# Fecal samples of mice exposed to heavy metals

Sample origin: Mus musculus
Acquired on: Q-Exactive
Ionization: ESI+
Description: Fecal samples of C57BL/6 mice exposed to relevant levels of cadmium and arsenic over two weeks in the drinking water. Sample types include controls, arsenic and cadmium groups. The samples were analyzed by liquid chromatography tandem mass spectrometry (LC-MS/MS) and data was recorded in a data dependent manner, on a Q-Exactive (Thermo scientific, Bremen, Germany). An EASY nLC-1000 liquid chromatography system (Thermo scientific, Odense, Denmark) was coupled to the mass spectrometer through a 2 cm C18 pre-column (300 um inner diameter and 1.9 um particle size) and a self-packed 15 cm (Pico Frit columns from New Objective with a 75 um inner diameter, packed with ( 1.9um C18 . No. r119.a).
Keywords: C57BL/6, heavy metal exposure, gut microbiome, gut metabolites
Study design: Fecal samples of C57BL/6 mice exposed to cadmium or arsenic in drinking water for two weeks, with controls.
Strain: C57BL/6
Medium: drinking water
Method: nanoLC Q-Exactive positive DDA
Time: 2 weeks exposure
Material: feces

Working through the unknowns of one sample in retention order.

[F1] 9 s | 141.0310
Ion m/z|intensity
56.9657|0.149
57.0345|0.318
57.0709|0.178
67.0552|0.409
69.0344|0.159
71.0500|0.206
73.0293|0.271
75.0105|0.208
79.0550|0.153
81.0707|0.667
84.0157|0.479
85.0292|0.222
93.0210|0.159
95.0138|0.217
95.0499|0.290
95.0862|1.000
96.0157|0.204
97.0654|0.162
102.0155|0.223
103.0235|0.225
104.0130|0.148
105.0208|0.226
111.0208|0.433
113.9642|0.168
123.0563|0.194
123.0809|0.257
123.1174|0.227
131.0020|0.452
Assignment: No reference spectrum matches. No formula scored well. Neutral losses: CH2O to 111.0208. Small ions: 95.0138 C5H3O2+, 85.0292 C4H5O2+, 73.0293 C3H5O2+, 69.0344 C4H5O+, 57.0709 C4H9+, 57.0345 C3H5O+.

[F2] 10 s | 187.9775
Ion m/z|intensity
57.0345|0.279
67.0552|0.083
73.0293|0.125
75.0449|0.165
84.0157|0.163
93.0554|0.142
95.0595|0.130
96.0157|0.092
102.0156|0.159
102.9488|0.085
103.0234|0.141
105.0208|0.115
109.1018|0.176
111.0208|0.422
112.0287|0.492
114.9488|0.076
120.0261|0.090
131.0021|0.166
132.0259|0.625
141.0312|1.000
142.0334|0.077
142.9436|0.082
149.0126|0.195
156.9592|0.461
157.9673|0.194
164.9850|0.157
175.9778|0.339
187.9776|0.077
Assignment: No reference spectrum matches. No formula scored well. Neutral losses: CH2O to 157.9673.

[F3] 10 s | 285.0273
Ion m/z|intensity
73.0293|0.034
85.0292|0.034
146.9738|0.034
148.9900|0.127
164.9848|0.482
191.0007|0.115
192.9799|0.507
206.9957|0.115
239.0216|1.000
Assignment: Reads as iron adduct ion (FeC7H17O8+).
